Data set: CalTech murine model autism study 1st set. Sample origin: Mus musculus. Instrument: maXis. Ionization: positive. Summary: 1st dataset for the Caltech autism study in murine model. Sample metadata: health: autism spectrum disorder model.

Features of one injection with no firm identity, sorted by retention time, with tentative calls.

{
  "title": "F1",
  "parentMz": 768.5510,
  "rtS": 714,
  "peaks": {"120.965": 14, "164.007": 35, "184.072": [100, "C5H15NO4P+"], "605.554": [18, "C42H71NO+•"], "625.516": 46, "626.520": 25, "627.524": 15, "725.505": [18, "C41H74O8P+ (loss of C2H5N)"], "766.542": 33, "768.550": [72, "C43H79NO8P+ (precursor)"]}
}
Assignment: Ion formula probably C43H79NO8P+. Likely class: Glycerophospholipids. (p = 0.74)

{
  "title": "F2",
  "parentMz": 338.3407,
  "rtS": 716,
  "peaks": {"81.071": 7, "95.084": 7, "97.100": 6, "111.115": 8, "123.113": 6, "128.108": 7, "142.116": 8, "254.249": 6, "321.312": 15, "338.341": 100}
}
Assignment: C22H44NO+; most likely C22H43NO as [M+H]+. No structure assigned.

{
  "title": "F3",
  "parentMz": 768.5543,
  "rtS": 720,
  "peaks": {"146.982": 11, "164.006": 35, "184.072": [100, "C5H15NO4P+"], "605.550": [13, "C39H73O4+ (loss of C4H6NO4P)"], "625.514": 18, "627.534": [14, "C41H71O4+ (loss of C2H8NO4P)"], "631.570": 14, "725.497": [12, "C40H72NO8P+•"], "766.541": 15, "768.553": [71, "C43H79NO8P+ (precursor)"]}
}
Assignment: Ion formula probably C43H79NO8P+. (p = 0.87)
